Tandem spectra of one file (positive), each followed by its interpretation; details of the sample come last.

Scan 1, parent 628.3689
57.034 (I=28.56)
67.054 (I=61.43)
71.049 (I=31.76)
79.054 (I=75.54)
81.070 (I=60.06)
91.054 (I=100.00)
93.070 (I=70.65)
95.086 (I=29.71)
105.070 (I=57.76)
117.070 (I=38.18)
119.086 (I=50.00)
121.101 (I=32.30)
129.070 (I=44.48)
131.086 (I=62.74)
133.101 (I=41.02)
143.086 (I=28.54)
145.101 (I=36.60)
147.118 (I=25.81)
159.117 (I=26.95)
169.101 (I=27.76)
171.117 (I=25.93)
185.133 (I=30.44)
Tentative formulas, best first: C32H54NO11+ (score 0.17, explains 100%). Fragments with one fitting formula: 171.117 C13H15+, 169.101 C13H13+, 159.117 C12H15+, 147.118 C11H15+, 145.101 C11H13+, 143.086 C11H11+, 133.101 C10H13+, 131.086 C10H11+, 129.070 C10H9+, 121.101 C9H13+, 119.086 C9H11+, 117.070 C9H9+, 105.070 C8H9+, 95.086 C7H11+, 93.070 C7H9+, 91.054 C7H7+, 81.070 C6H9+, 79.054 C6H7+, 71.049 C4H7O+, 67.054 C5H7+, 57.034 C3H5O+. Retention 369 s.

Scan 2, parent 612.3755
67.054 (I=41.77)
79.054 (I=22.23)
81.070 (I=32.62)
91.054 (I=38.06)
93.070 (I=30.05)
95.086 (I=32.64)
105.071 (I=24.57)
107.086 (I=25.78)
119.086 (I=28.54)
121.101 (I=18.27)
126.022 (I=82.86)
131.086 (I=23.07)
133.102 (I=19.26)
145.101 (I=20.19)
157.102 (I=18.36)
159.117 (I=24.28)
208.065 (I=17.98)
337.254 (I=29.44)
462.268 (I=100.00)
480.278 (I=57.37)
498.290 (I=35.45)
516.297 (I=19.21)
Fragments with one fitting formula: 159.117 C12H15+, 157.102 C12H13+, 145.101 C11H13+, 133.102 C10H13+, 131.086 C10H11+, 121.101 C9H13+, 119.086 C9H11+, 107.086 C8H11+, 105.071 C8H9+, 95.086 C7H11+, 93.070 C7H9+, 91.054 C7H7+, 81.070 C6H9+, 79.054 C6H7+, 67.054 C5H7+. Retention 453 s.

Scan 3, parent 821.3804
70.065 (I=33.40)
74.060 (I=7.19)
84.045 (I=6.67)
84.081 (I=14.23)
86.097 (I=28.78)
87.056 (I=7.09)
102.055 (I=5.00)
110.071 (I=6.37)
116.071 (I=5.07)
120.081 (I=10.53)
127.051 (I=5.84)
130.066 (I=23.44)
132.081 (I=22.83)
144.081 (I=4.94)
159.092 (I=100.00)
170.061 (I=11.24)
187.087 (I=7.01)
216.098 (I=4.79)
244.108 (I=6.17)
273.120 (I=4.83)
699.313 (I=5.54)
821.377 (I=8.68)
Fragments with one fitting formula: 159.092 C10H11N2+, 132.081 C9H10N+, 130.066 C9H8N+, 127.051 C5H7N2O2+, 120.081 C8H10N+, 116.071 C5H10NO2+, 110.071 C5H8N3+, 87.056 C3H7N2O+, 86.097 C5H12N+, 84.081 C5H10N+, 84.045 C4H6NO+, 74.060 C3H8NO+, 70.065 C4H8N+. Retention 229 s.

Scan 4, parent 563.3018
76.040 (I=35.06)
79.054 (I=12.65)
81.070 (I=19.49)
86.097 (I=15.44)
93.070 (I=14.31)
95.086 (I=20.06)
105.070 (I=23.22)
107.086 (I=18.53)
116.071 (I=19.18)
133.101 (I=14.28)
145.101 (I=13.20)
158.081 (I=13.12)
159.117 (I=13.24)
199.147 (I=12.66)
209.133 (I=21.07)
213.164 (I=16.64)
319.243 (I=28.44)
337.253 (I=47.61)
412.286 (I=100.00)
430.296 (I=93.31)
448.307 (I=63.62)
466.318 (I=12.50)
Ion formula C26H47N2O9S+; adduct and structure open. Likely class: Steroids and steroid derivatives. Estimated probability 0.94. Retention 316 s.
Annotated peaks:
m/z 466.318 C26H44NO6+ (H3NO3S lost)
m/z 213.164 C16H21+
m/z 159.117 C12H15+
m/z 158.081 C7H12NO3+
m/z 145.101 C11H13+
m/z 133.101 C10H13+
m/z 116.071 C5H10NO2+
m/z 107.086 C8H11+
m/z 105.070 C8H9+
m/z 95.086 C7H11+
m/z 93.070 C7H9+
m/z 86.097 C5H12N+
m/z 81.070 C6H9+
m/z 79.054 C6H7+
m/z 76.040 C2H6NO2+

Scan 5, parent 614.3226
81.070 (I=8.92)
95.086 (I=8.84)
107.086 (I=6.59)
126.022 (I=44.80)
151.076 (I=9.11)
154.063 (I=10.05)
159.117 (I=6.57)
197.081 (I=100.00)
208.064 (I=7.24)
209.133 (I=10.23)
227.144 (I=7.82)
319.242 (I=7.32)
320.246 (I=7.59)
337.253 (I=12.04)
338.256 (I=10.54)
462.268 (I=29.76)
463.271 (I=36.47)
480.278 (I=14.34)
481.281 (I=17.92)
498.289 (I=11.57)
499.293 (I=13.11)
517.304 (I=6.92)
Fragments with one fitting formula: 159.117 C12H15+, 107.086 C8H11+, 95.086 C7H11+, 81.070 C6H9+. Retention 364 s.

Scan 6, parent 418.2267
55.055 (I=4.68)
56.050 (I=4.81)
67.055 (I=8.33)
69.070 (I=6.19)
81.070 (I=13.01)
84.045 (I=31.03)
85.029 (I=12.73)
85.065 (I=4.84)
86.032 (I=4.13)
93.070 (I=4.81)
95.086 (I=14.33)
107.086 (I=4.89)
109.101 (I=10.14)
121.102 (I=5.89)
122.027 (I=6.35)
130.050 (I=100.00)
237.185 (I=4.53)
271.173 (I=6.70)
Tentative formulas, best first: C20H36NO6S+ (score 0.75, explains 97%). If C20H36NO6S+: fragment formulas: 271.173 C15H27O2S+, 237.185 C15H25O2+, 130.050 C5H8NO3+, 122.027 C3H8NO2S+, 121.102 C9H13+, 109.101 C8H13+, 107.086 C8H11+, 95.086 C7H11+, 93.070 C7H9+, 85.065 C5H9O+, 85.029 C4H5O2+, 84.045 C4H6NO+, 81.070 C6H9+, 69.070 C5H9+, 67.055 C5H7+, 56.050 C3H6N+, 55.055 C4H7+. Retention 327 s.

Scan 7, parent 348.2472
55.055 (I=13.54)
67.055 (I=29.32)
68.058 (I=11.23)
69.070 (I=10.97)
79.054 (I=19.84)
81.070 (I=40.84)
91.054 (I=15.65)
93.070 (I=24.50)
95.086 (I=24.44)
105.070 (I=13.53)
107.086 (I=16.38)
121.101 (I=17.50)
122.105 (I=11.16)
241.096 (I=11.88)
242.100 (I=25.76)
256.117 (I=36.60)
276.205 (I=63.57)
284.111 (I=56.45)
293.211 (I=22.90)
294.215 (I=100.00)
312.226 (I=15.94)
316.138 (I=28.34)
Ion formula C18H35O6+; adduct and structure open. The selected precursor is its M+1 isotope peak. Retention 318 s.

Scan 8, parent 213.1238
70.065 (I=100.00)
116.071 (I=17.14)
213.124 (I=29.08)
Tentatively Pro-Pro, O=C(O)C1CCCN1C(=O)C1CCCN1 or a related isomer (C10H16N2O3, [M+H]+). Estimated probability 0.61. Retention 224 s.
Annotated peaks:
m/z 213.124 precursor
m/z 116.071 C5H10NO2+ (C5H7NO lost)
m/z 70.065 C4H8N+ (C6H9NO3 lost)
Possible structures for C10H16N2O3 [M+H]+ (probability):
Pro-Pro, O=C(O)C1CCCN1C(=O)C1CCCN1, p=0.61
other, p=0.39

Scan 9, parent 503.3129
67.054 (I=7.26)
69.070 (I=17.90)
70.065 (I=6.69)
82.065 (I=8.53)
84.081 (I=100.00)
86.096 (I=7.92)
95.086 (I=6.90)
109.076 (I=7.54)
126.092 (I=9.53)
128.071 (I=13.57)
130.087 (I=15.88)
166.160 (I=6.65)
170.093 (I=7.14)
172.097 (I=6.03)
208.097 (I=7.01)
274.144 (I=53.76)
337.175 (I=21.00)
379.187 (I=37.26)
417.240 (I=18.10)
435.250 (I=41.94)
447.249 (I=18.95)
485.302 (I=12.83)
Best ion formula, uncertain: C28H43N2O6+. Estimated probability 0.81. Retention 393 s.
Annotated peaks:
m/z 485.302 C28H41N2O5+ (H2O lost)
m/z 447.249 C24H35N2O6+ (C4H8 lost)
m/z 435.250 C23H35N2O6+ (C5H8 lost)
m/z 417.240 C23H33N2O5+ (C5H10O lost)
m/z 379.187 C19H27N2O6+ (C9H16 lost)
m/z 337.175 C17H25N2O5+ (C11H18O lost)
m/z 274.144 C16H20NO3+
m/z 208.097 C11H14NO3+
m/z 172.097 C8H14NO3+
m/z 166.160 C11H20N+
m/z 130.087 C6H12NO2+
m/z 128.071 C6H10NO2+
m/z 126.092 C7H12NO+
m/z 109.076 C6H9N2+
m/z 95.086 C7H11+
m/z 86.096 C5H12N+
m/z 84.081 C5H10N+
m/z 82.065 C5H8N+
m/z 70.065 C4H8N+
m/z 69.070 C5H9+
m/z 67.054 C5H7+

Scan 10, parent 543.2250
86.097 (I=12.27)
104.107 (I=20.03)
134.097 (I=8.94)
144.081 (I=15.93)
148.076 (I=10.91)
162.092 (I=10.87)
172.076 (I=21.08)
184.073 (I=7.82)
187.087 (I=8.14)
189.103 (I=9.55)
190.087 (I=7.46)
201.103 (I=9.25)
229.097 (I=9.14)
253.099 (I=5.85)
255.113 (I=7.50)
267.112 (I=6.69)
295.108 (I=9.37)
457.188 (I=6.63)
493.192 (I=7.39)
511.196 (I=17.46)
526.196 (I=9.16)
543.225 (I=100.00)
Tentative formulas, best first: C30H31N4O6+ (score 0.50, explains 96%). The first would be C30H30N4O6 as [M+H]+. If C30H31N4O6+: main product ions: 526.196 C30H28N3O6+, 511.196 C29H27N4O5+, 457.188 C26H25N4O4+, 295.108 C17H15N2O3+, 255.113 C15H15N2O2+, 253.099 C15H13N2O2+, 229.097 C13H13N2O2+, 201.103 C12H13N2O+, 190.087 C11H12NO2+, 189.103 C11H13N2O+, 187.087 C11H11N2O+, 172.076 C11H10NO+, 162.092 C10H12NO+, 148.076 C9H10NO+, 144.081 C10H10N+, 134.097 C9H12N+, 104.107 C5H14NO+, 86.097 C5H12N+. Mass differences fit NH3 to 526.196. Retention 449 s.

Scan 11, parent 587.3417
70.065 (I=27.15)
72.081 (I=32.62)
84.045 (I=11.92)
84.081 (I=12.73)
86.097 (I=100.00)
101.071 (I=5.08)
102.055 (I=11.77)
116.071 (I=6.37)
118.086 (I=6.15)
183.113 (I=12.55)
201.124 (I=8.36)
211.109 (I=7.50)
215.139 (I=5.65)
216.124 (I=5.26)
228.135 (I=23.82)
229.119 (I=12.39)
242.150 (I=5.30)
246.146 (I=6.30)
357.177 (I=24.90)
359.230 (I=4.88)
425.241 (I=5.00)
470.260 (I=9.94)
Best ion formula, uncertain: C26H47N6O9+. Estimated probability 0.61. Retention 239 s.
Annotated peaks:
m/z 470.260 C21H36N5O7+ (C5H11NO2 lost)
m/z 425.241 C20H33N4O6+ (C6H14N2O3 lost)
m/z 359.230 C16H31N4O5+
m/z 357.177 C15H25N4O6+
m/z 246.146 C10H20N3O4+
m/z 242.150 C11H20N3O3+
m/z 229.119 C10H17N2O4+
m/z 228.135 C10H18N3O3+
m/z 215.139 C10H19N2O3+
m/z 211.109 C10H15N2O3+
m/z 201.124 C9H17N2O3+
m/z 183.113 C9H15N2O2+
m/z 118.086 C5H12NO2+
m/z 116.071 C5H10NO2+
m/z 102.055 C4H8NO2+
m/z 101.071 C4H9N2O+
m/z 86.097 C5H12N+
m/z 84.081 C5H10N+
m/z 84.045 C4H6NO+
m/z 72.081 C4H10N+
m/z 70.065 C4H8N+

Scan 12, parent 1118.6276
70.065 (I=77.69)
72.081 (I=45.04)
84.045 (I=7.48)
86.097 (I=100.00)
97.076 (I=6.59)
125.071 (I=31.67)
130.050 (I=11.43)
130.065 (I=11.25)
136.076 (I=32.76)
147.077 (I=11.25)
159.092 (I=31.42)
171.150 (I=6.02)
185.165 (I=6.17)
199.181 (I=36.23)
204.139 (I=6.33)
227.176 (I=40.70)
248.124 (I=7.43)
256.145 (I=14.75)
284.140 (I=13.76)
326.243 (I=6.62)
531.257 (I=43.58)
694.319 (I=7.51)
Likely formula C56H83N11O13 ([M+H]+, ion C56H84N11O13+). Estimated probability 0.73. Retention 286 s.
Annotated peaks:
m/z 284.140 C16H18N3O2+
m/z 256.145 C15H18N3O+
m/z 248.124 C9H18N3O5+
m/z 227.176 C12H23N2O2+
m/z 204.139 C13H18NO+
m/z 199.181 C11H23N2O+
m/z 185.165 C10H21N2O+
m/z 171.150 C9H19N2O+
m/z 159.092 C10H11N2+
m/z 147.077 C5H11N2O3+
m/z 136.076 C8H10NO+
m/z 130.065 C9H8N+
m/z 130.050 C5H8NO3+
m/z 125.071 C6H9N2O+
m/z 97.076 C5H9N2+
m/z 86.097 C5H12N+
m/z 84.045 C4H6NO+
m/z 72.081 C4H10N+
m/z 70.065 C4H8N+
Possible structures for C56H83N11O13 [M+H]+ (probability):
CC(C)CC(N)C(=O)NC(CC(C)C)C(=O)NC(C(=O)NC(C(=O)NC(Cc1ccc(O)cc1)C(=O)N1CCCC1C(=O)NC(Cc1c[nH]c2ccccc12)C(=O)NC(C(=O)NC(CCC(N)=O)C(=O)O)C(C)O)C(C)C)C(C)C (in silico), p=0.16
other, p=0.84

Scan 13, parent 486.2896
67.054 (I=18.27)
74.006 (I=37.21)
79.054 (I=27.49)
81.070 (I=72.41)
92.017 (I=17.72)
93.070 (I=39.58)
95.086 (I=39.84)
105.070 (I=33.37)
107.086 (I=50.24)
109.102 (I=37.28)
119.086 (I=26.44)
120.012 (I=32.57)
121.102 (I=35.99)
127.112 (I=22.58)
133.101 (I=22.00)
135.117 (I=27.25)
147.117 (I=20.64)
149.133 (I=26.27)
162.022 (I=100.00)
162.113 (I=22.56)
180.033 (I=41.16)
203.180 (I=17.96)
Likely formula C25H43NO6S ([M+H]+, ion C25H44NO6S+). Estimated probability 0.78. Retention 349 s.
Annotated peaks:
m/z 203.180 C15H23+
m/z 180.033 C5H10NO4S+
m/z 162.113 C7H16NO3+
m/z 162.022 C5H8NO3S+
m/z 149.133 C11H17+
m/z 147.117 C11H15+
m/z 135.117 C10H15+
m/z 133.101 C10H13+
m/z 127.112 C8H15O+
m/z 121.102 C9H13+
m/z 120.012 C3H6NO2S+
m/z 119.086 C9H11+
m/z 109.102 C8H13+
m/z 107.086 C8H11+
m/z 105.070 C8H9+
m/z 95.086 C7H11+
m/z 93.070 C7H9+
m/z 92.017 C2H6NOS+
m/z 81.070 C6H9+
m/z 79.054 C6H7+
m/z 74.006 C2H4NS+
m/z 67.054 C5H7+

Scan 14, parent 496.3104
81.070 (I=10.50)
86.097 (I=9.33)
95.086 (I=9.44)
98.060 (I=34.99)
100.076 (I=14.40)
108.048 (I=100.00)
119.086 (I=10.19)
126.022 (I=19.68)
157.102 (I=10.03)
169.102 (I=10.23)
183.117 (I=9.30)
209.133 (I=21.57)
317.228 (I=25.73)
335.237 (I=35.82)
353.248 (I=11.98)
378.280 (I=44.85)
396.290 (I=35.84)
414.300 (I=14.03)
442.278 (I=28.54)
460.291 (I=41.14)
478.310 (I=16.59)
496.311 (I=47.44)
Likely formula C27H45NO5S ([M+H]+, ion C27H46NO5S+). Likely class: Steroids and steroid derivatives. Estimated probability 0.77. Retention 323 s.
Annotated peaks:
m/z 496.311 precursor
m/z 460.291 C27H42NO3S+ (2 H2O lost)
m/z 442.278 C27H40NO2S+ (3 H2O lost)
m/z 414.300 C26H40NO3+ (CH6O2S lost)
m/z 396.290 C26H38NO2+ (CH8O3S lost)
m/z 378.280 C26H36NO+ (CH10O4S lost)
m/z 353.248 C24H33O2+ (C3H13NO3S lost)
m/z 335.237 C24H31O+ (C3H15NO4S lost)
m/z 317.228 C24H29+ (C3H17NO5S lost)
m/z 209.133 C16H17+
m/z 183.117 C14H15+
m/z 169.102 C13H13+
m/z 157.102 C12H13+
m/z 126.022 C2H8NO3S+
m/z 119.086 C9H11+
m/z 108.048 C3H10NOS+
m/z 100.076 C5H10NO+
m/z 98.060 C5H8NO+
m/z 95.086 C7H11+
m/z 86.097 C5H12N+
m/z 81.070 C6H9+
Possible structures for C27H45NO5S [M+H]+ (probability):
CC(CCC(=O)NCCS(C)=O)C1CCC2C3C(=O)CC4CC(O)CCC4(C)C3CC(O)C12C, p=0.42
other, p=0.58

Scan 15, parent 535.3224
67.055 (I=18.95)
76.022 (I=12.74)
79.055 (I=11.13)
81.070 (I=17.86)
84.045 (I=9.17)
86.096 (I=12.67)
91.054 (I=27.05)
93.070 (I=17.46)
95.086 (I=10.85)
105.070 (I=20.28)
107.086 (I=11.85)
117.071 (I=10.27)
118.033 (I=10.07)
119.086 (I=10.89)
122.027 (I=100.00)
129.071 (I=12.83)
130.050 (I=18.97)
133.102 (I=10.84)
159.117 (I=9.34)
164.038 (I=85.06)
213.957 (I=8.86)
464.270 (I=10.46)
Tentative formulas, best first: C29H47N2O5S+ (score 0.20, explains 100%). Fragments with one fitting formula: 159.117 C12H15+, 133.102 C10H13+, 130.050 C5H8NO3+, 129.071 C10H9+, 119.086 C9H11+, 117.071 C9H9+, 107.086 C8H11+, 105.070 C8H9+, 95.086 C7H11+, 93.070 C7H9+, 91.054 C7H7+, 86.096 C5H12N+, 84.045 C4H6NO+, 81.070 C6H9+, 79.055 C6H7+, 67.055 C5H7+. Retention 444 s.

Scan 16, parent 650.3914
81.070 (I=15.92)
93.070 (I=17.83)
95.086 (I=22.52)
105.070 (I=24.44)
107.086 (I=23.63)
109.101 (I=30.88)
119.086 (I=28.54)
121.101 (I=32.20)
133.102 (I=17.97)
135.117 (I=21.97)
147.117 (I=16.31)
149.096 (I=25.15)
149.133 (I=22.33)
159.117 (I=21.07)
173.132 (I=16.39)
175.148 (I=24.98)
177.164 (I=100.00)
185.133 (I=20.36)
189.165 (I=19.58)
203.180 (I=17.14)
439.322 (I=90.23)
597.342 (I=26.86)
Likely formula C35H52O10 ([M+NH4]+, ion C35H56NO10+). Estimated probability 0.89. Retention 426 s.
Annotated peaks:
m/z 597.342 C35H49O8+ (2 H2O + NH3 lost)
m/z 439.322 C29H43O3+
m/z 203.180 C15H23+
m/z 189.165 C14H21+
m/z 185.133 C14H17+
m/z 177.164 C13H21+
m/z 175.148 C13H19+
m/z 173.132 C13H17+
m/z 159.117 C12H15+
m/z 149.133 C11H17+
m/z 149.096 C10H13O+
m/z 147.117 C11H15+
m/z 135.117 C10H15+
m/z 133.102 C10H13+
m/z 121.101 C9H13+
m/z 119.086 C9H11+
m/z 109.101 C8H13+
m/z 107.086 C8H11+
m/z 105.070 C8H9+
m/z 95.086 C7H11+
m/z 93.070 C7H9+
m/z 81.070 C6H9+

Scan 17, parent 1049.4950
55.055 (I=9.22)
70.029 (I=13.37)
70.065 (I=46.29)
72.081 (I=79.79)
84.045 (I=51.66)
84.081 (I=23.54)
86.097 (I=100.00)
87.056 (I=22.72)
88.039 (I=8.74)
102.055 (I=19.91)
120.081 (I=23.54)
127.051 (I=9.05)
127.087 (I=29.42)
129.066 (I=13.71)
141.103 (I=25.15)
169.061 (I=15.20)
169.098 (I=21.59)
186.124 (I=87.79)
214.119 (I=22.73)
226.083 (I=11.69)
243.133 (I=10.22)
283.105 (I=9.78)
Fragments with one fitting formula: 169.098 C8H13N2O2+, 169.061 C7H9N2O3+, 141.103 C7H13N2O+, 129.066 C5H9N2O2+, 127.087 C6H11N2O+, 120.081 C8H10N+, 102.055 C4H8NO2+, 88.039 C3H6NO2+, 87.056 C3H7N2O+, 86.097 C5H12N+, 84.081 C5H10N+, 84.045 C4H6NO+, 72.081 C4H10N+, 70.065 C4H8N+, 70.029 C3H4NO+, 55.055 C4H7+. Retention 239 s.

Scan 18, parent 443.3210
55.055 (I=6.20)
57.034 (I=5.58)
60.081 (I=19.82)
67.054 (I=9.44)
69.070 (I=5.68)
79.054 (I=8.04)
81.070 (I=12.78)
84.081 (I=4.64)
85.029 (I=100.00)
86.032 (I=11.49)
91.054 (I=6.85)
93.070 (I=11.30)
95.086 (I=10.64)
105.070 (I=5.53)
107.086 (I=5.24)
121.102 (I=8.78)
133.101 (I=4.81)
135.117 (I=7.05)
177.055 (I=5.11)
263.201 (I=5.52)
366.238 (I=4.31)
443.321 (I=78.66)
A weak lead: CAR 17:2;O2, C24H43NO6, [M+H]+. The selected precursor is its M+1 isotope peak. Estimated probability 0.71. Retention 340 s.

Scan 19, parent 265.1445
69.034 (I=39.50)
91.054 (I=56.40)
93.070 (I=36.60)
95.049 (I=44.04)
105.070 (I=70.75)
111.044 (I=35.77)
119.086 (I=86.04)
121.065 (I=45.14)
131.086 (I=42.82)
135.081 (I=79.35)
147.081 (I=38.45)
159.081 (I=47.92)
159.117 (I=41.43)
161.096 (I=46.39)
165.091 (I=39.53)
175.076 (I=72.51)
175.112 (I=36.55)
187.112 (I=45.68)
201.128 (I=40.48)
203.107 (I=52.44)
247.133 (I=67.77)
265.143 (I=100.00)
Mass differences fit H2O to 247.133, CH2O2 + H2O to 201.128, C6H10O4 to 119.086. Fragments with one fitting formula: 159.117 C12H15+, 135.081 C9H11O+, 131.086 C10H11+, 121.065 C8H9O+, 119.086 C9H11+, 111.044 C6H7O2+, 105.070 C8H9+, 95.049 C6H7O+, 93.070 C7H9+, 91.054 C7H7+, 69.034 C4H5O+. Retention 225 s.

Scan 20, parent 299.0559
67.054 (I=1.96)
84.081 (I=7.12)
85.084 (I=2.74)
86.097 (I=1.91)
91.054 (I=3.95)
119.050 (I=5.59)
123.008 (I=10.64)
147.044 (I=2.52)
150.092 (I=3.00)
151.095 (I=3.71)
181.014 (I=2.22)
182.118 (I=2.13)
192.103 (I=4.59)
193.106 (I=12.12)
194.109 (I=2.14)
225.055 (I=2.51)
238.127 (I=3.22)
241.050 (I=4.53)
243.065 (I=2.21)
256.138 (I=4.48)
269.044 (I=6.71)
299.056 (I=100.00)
Mass differences fit CH2O to 269.044, C2H2O3 to 225.055. Fragments with one fitting formula: 150.092 C9H12NO+, 91.054 C7H7+, 86.097 C5H12N+, 84.081 C5H10N+, 67.054 C5H7+. Retention 265 s.

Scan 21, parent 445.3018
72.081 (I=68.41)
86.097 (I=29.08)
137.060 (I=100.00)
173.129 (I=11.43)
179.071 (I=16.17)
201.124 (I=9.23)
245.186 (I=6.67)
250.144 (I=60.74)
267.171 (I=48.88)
Fragments with one fitting formula: 173.129 C8H17N2O2+, 86.097 C5H12N+, 72.081 C4H10N+. Retention 271 s.

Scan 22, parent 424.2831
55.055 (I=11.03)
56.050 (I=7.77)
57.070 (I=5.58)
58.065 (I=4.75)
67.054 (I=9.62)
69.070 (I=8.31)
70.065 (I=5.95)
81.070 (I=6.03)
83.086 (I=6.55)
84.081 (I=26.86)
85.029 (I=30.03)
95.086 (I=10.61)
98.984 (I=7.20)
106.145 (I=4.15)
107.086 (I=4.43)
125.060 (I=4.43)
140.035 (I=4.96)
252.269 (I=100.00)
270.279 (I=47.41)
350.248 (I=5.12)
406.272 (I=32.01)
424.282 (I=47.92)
A weak lead: LPE O-15:1, C20H42NO6P, [M+H]+. Estimated probability 0.67. Retention 438 s.
Annotated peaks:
m/z 424.282 precursor
m/z 406.272 C20H41NO5P+ (H2O lost)
m/z 350.248 C17H37NO4P+ (C3H6O2 lost)
m/z 270.279 C17H36NO+ (C3H7O5P lost)
m/z 252.269 C17H34N+ (C3H9O6P lost)
m/z 140.035 C6H6NO3+
m/z 125.060 C7H9O2+
m/z 107.086 C8H11+
m/z 98.984 H4O4P+
m/z 95.086 C7H11+
m/z 85.029 C4H5O2+
m/z 84.081 C5H10N+
m/z 83.086 C6H11+
m/z 81.070 C6H9+
m/z 70.065 C4H8N+
m/z 69.070 C5H9+
m/z 67.054 C5H7+
m/z 58.065 C3H8N+
m/z 57.070 C4H9+
m/z 56.050 C3H6N+
m/z 55.055 C4H7+

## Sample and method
Species: Mus musculus
MS platform: Q Exactive
Study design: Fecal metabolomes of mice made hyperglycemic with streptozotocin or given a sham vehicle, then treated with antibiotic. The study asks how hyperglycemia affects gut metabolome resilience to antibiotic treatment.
Strain: C57BL/6J
Material: feces
Method: Q Exactive
Study: Hyperglycemic Gut Antibiotic Resilience
Keywords: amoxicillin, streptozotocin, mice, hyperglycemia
